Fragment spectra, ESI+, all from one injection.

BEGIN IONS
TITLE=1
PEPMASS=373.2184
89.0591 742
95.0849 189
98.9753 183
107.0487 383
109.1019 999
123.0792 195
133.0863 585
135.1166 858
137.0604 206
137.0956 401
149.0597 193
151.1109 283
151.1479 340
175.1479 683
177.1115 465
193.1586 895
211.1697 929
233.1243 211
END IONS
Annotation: C19H33O7+; most likely C19H32O7 as [M+H]+. No structure assigned. Class: Fatty Acyls. A better scan would help confirm this. Eluted at 214 s.
Assigned peaks: 211.1697: C13H23O2+; 193.1586: C13H21O+; 177.1115: C8H17O4+; 175.1479: C13H19+; 151.1479: C11H19+; 151.1109: C10H15O+; 149.0597: C9H9O2+; 137.0956: C9H13O+; 137.0604: C8H9O2+; 135.1166: C10H15+; 133.0863: C6H13O3+; 123.0792: C8H11O+; 109.1019: C8H13+; 107.0487: C7H7O+; 95.0849: C7H11+; 89.0591: C4H9O2+
Chance of each structure for C19H32O7 [M+H]+: 10% CC1=CC(=O)CC(C)(C)C1CCC(C)OC1OC(CO)C(O)C(O)C1O; 90% something else

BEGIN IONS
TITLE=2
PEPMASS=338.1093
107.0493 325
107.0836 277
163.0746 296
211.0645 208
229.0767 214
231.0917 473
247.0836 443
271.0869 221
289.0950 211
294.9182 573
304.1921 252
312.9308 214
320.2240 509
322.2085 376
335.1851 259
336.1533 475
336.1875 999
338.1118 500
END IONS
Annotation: No formula scored well. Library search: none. Eluted at 242 s.

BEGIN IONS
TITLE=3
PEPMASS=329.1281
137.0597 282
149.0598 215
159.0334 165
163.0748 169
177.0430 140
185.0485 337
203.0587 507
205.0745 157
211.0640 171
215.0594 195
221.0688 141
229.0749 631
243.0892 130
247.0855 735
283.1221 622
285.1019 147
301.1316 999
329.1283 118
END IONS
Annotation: Likely metal adduct ion. Eluted at 203 s.

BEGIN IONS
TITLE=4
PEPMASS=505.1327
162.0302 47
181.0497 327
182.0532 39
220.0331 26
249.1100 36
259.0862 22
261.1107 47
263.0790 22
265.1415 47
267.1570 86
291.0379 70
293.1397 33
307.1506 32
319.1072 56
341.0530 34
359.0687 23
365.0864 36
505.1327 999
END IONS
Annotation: Best ion formula, uncertain: C24H25O12+. Eluted at 196 s.
Assigned peaks: 505.1327: C24H25O12+ (precursor); 365.0864: C17H17O9+; 341.0530: C14H13O10+; 293.1397: C16H21O5+; 291.0379: C10H11O10+; 263.0790: C10H15O8+; 261.1107: C15H17O4+; 249.1100: C14H17O4+; 181.0497: C9H9O4+

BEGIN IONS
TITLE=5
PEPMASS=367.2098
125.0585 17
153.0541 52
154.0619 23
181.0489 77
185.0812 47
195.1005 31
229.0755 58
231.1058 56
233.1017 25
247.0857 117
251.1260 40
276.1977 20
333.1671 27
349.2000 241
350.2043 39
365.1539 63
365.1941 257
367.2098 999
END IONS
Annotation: Best ion formula, uncertain: C18H32NaO6+. A better scan would help confirm this. Eluted at 224 s.

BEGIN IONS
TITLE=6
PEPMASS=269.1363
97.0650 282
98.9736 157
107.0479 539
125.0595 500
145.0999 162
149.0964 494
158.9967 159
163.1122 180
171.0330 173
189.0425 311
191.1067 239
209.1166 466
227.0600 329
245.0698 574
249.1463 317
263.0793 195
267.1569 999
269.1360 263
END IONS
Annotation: C12H22NaO5+; most likely C12H22O5 as [M+Na]+. No structure assigned. This ion alone may not settle the call. Eluted at 214 s.
Assigned peaks: 269.1360: C12H22NaO5+ (precursor); 163.1122: C11H15O+; 149.0964: C10H13O+; 125.0595: C7H9O2+; 97.0650: C6H9O+

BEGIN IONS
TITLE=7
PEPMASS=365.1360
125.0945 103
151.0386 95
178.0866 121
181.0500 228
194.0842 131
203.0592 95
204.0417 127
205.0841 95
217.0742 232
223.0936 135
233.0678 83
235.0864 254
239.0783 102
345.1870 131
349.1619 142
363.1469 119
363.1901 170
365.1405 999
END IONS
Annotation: Best ion formula, uncertain: C20H22NaO5+. A better scan would help confirm this. Eluted at 183 s.

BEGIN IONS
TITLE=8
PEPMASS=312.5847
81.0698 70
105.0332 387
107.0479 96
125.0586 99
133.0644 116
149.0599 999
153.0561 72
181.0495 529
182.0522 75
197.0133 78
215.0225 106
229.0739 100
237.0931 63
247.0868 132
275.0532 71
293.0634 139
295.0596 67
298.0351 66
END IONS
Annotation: No formula scored well. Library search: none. Eluted at 222 s.

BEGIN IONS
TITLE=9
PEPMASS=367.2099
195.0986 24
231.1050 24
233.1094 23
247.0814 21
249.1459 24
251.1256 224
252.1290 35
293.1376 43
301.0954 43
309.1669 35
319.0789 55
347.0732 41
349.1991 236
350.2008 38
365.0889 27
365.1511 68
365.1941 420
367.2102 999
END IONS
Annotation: Best ion formula, uncertain: C18H32NaO6+. A better scan would help confirm this. Eluted at 227 s.

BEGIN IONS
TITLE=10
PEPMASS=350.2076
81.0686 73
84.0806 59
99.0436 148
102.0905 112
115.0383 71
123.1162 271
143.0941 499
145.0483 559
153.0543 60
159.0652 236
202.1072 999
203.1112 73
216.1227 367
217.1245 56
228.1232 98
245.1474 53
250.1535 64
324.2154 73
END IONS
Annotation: Fragments with one fitting formula: 84.0806 C5H10N+. Ranked ion formulas (unconfirmed): C18H28N3O4+, score 0.22. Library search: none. Eluted at 190 s.

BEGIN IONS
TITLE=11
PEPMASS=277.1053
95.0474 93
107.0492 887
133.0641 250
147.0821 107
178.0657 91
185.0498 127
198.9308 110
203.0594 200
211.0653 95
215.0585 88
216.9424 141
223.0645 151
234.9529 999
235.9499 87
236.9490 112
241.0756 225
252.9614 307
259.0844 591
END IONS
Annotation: Likely inorganic or metal-containing ion. A better scan would help confirm this. Eluted at 236 s.

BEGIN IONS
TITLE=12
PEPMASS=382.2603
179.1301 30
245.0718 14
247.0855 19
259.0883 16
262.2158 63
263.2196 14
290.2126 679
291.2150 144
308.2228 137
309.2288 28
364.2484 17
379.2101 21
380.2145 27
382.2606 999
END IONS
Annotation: C21H36NO5+; most likely C21H35NO5 as [M+H]+. No structure assigned. Eluted at 243 s.
Assigned peaks: 382.2606: C21H36NO5+ (precursor); 308.2228: C18H30NO3+ (C3H6O2 lost); 290.2126: C18H28NO2+ (C3H8O3 lost); 262.2158: C17H28NO+

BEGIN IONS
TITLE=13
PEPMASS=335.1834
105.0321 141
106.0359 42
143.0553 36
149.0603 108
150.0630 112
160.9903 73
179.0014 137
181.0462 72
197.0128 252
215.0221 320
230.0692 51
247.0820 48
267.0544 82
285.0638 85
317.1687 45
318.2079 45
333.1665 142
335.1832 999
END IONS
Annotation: Best ion formula, uncertain: C17H28NaO5+. The call may need more than this one scan. Eluted at 221 s.

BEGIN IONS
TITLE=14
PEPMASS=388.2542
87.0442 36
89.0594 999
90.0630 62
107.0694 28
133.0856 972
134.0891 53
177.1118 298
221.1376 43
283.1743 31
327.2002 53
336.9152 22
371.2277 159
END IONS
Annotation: [M+NH4]+ of C16H34O9, probably Octaethylene glycol, OCCOCCOCCOCCOCCOCCOCCOCCO. Eluted at 168 s.
Assigned peaks: 371.2277: C16H35O9+ (NH3 lost); 327.2002: C14H31O8+ (piece *OCCOCCOCCOCCOCCOCCOCCO); 177.1118: C8H17O4+ (piece *CCOCCOCCOCCO); 133.0856: C6H13O3+ (piece *CCOCCOCCO); 89.0594: C4H9O2+ (piece *CCOCCO)
Chance of each structure for C16H34O9 [M+NH4]+: 89% Octaethylene glycol, OCCOCCOCCOCCOCCOCCOCCOCCO; 11% something else

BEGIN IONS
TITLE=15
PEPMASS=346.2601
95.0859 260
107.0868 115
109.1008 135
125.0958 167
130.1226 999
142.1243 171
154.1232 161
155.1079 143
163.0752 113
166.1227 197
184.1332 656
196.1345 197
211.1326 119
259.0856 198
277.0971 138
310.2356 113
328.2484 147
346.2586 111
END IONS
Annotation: C18H36NO5+; most likely C18H35NO5 as [M+H]+. No structure assigned. Eluted at 237 s.
Assigned peaks: 346.2586: C18H36NO5+ (precursor); 328.2484: C18H34NO4+ (H2O lost); 310.2356: C18H32NO3+ (2 H2O lost); 184.1332: C10H18NO2+; 166.1227: C10H16NO+; 163.0752: C10H11O2+; 155.1079: C9H15O2+; 154.1232: C9H16NO+; 142.1243: C8H16NO+; 130.1226: C7H16NO+; 125.0958: C8H13O+; 109.1008: C8H13+; 107.0868: C8H11+; 95.0859: C7H11+

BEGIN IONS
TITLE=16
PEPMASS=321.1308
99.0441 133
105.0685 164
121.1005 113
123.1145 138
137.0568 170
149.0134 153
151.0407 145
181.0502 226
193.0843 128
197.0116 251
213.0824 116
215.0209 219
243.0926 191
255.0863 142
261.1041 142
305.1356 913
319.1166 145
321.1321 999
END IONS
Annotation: Best ion formula, uncertain: C15H22NaO6+. Eluted at 192 s.

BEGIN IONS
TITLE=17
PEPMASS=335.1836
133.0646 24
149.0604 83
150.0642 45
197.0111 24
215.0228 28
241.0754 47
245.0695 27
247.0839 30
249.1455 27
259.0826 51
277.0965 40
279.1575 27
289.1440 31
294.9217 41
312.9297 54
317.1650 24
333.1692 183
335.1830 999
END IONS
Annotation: Composition C17H28NaO5+; not identified further. This ion alone may not settle the call. Eluted at 240 s.

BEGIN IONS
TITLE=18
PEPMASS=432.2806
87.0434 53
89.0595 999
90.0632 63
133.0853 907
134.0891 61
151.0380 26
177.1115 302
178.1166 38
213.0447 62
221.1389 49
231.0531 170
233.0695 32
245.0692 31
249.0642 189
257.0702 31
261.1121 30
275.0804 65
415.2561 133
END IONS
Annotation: [M+NH4]+ of C18H38O10, probably Nonaethylene glycol, OCCOCCOCCOCCOCCOCCOCCOCCOCCO. Class: Organooxygen compounds. Eluted at 179 s.
Assigned peaks: 415.2561: C18H39O10+ (NH3 lost); 221.1389: C10H21O5+ (piece *CCOCCOCCOCCOCCO); 177.1115: C8H17O4+ (piece *CCOCCOCCOCCO); 133.0853: C6H13O3+ (piece *CCOCCOCCO); 89.0595: C4H9O2+ (piece *CCOCCO); 87.0434: C4H7O2+
Chance of each structure for C18H38O10 [M+NH4]+: 84% Nonaethylene glycol, OCCOCCOCCOCCOCCOCCOCCOCCOCCO; 16% something else

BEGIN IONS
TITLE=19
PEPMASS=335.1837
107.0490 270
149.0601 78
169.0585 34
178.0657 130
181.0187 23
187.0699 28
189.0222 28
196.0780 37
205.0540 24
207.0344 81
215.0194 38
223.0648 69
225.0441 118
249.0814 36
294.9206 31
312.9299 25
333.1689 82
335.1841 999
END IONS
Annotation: Best ion formula, uncertain: C17H28NaO5+. This ion alone may not settle the call. Eluted at 235 s.

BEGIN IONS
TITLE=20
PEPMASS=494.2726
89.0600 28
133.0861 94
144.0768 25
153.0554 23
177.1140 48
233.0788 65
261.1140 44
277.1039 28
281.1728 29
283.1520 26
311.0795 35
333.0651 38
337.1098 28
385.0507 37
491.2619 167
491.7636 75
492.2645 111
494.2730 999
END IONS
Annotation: Fragments with one fitting formula: 89.0600 C4H9O2+. Often a marker: 89.0600 (polyethylene glycol unit); isomers are possible. No formula scored well. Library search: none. Eluted at 232 s.

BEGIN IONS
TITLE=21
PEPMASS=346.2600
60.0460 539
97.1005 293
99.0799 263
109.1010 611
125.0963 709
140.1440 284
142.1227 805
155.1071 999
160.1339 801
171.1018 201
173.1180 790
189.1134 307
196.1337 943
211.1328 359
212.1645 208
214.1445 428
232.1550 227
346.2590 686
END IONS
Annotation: C18H36NO5+; most likely C18H35NO5 as [M+H]+. No structure assigned. Eluted at 241 s.
Assigned peaks: 346.2590: C18H36NO5+ (precursor); 232.1550: C11H22NO4+; 214.1445: C11H20NO3+; 212.1645: C12H22NO2+; 189.1134: C9H17O4+; 173.1180: C9H17O3+; 171.1018: C9H15O3+; 160.1339: C8H18NO2+; 155.1071: C9H15O2+; 142.1227: C8H16NO+; 140.1440: C9H18N+; 125.0963: C8H13O+; 109.1010: C8H13+; 99.0799: C6H11O+; 97.1005: C7H13+; 60.0460: C2H6NO+

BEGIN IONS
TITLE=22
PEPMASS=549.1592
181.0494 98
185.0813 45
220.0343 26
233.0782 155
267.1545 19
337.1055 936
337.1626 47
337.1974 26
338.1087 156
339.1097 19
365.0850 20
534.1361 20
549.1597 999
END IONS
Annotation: Tentatively COc1cc(C(=O)OCC2OC(Oc3cc(OC)c(OC)c(OC)c3)C(O)C(O)C2O)cc(OC)c1O or a related isomer (C24H30O13, [M+Na]+). Class: Tannins. This ion alone may not settle the call. Eluted at 224 s.
Assigned peaks: 549.1597: C24H30NaO13+ (precursor); 337.1055: C18H18NaO5+; 233.0782: C11H14NaO4+; 185.0813: C9H13O4+

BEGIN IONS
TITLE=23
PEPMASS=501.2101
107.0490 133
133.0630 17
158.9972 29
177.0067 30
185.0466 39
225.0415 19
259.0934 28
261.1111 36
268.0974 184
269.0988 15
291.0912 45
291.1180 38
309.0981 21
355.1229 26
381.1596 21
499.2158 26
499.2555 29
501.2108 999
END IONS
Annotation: C25H34NaO9+; most likely C25H34O9 as [M+Na]+. No structure assigned. Eluted at 216 s.
Assigned peaks: 501.2108: C25H34NaO9+ (precursor); 291.1180: C14H20NaO5+; 259.0934: C13H16NaO4+; 225.0415: C10H9O6+; 185.0466: C8H9O5+; 107.0490: C7H7O+
Chance of each structure for C25H34O9 [M+Na]+: 51% OCC1OC(OC(CCc2ccc(O)cc2)CC(O)CCc2ccc(O)cc2)C(O)C(O)C1O; 49% something else

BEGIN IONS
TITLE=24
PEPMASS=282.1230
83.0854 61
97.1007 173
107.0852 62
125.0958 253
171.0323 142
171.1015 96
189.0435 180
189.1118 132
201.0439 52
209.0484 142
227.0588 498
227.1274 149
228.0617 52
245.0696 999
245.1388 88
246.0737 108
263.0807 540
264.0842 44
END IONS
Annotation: Fragments with one fitting formula: 97.1007 C7H13+, 83.0854 C6H11+. Ranked ion formulas (unconfirmed): C16H16N3O2+, score 0.13. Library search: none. Eluted at 204 s.

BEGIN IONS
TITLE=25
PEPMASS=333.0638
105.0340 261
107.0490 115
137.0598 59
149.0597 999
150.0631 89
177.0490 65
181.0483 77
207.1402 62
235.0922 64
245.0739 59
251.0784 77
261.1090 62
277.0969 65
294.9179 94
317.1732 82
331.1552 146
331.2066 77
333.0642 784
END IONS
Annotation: Tentatively Sulfadimethoxine, COc1cc(NS(=O)(=O)c2ccc(N)cc2)nc(OC)n1 or a related isomer (C12H14N4O4S, [M+Na]+). A better scan would help confirm this. Eluted at 232 s.
Assigned peaks: 333.0642: C12H14N4NaO4S+ (precursor); 245.0739: C11H14N2NaOS+ (CN2O3 lost); 177.0490: C9H9N2S+; 149.0597: C9H9O2+; 137.0598: C8H9O2+; 107.0490: C7H7O+; 105.0340: C7H5O+
Chance of each structure for C12H14N4O4S [M+Na]+: 23% Sulfadimethoxine, COc1cc(NS(=O)(=O)c2ccc(N)cc2)nc(OC)n1; 77% something else

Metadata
Organism: Homo sapiens
Acquired on: impact
Material: Stool
Method: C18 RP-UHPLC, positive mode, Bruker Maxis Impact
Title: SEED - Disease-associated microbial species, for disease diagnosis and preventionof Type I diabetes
